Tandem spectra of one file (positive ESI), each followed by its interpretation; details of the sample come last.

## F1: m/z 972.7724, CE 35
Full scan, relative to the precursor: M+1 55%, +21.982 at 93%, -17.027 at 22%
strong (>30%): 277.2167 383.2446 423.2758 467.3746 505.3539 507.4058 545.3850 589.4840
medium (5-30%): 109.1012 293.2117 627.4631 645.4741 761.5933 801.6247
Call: Small ions: 109.1012 C8H13+. RT = 231 s

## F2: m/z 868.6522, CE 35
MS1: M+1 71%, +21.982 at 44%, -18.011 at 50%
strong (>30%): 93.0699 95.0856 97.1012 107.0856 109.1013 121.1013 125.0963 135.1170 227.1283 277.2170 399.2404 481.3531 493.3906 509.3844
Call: Small ions: 125.0963 C8H13O+, 109.1013 C8H13+, 107.0856 C8H11+, 97.1012 C7H13+, 95.0856 C7H11+, 93.0699 C7H9+. RT = 230 s

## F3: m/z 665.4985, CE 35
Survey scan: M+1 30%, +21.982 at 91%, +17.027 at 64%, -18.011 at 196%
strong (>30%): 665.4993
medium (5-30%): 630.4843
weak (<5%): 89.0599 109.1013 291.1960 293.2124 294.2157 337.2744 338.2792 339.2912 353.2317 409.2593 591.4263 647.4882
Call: Neutral losses: H2O to 647.4882. Best ion formula, uncertain: C37H70NaO8+. This spectrum alone may not be enough to confirm it. RT = 231 s

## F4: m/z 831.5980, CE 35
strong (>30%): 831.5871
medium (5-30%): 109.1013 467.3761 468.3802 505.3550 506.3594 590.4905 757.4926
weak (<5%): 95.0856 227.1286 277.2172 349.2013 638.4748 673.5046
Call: Small ions: 109.1013 C8H13+, 95.0856 C7H11+. The spectrum may be mixed. RT = 231 s

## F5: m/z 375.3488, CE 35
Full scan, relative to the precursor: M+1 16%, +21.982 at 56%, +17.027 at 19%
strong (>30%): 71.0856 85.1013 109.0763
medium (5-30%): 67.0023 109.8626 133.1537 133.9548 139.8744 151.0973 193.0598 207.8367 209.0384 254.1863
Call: Best ion formula, uncertain: C22H47O4+. A better scan would help confirm this. RT = 229 s

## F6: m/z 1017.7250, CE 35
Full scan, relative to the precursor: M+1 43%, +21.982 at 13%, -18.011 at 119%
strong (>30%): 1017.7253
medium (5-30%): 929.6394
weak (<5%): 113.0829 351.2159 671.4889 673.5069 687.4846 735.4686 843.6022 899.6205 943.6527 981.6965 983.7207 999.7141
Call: Neutral losses: H2O to 999.7141. RT = 230 s

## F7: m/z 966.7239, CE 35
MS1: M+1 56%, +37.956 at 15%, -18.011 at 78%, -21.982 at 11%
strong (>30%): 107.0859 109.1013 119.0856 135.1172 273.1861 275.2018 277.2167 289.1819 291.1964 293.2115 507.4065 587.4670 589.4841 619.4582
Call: Small ions: 119.0856 C9H11+, 109.1013 C8H13+, 107.0859 C8H11+. RT = 230 s

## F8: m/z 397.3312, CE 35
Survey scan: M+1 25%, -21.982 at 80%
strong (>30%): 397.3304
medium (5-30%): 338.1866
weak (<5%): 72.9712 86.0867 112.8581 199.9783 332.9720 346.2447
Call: Best ion formula, uncertain: C22H46NaO4+. This ion alone may not settle the call. RT = 230 s

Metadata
Source: Homo sapiens
Mass spectrometer: Obitrap ID-X Tribrid
Sample metadata: decomposition stage: Fresh; material: tibial bone; clinical group: deceased body donor; time: 2-10 days (fresh, pre-placement); method: reversed-phase C18, positive ESI, lipidomics
Dataset: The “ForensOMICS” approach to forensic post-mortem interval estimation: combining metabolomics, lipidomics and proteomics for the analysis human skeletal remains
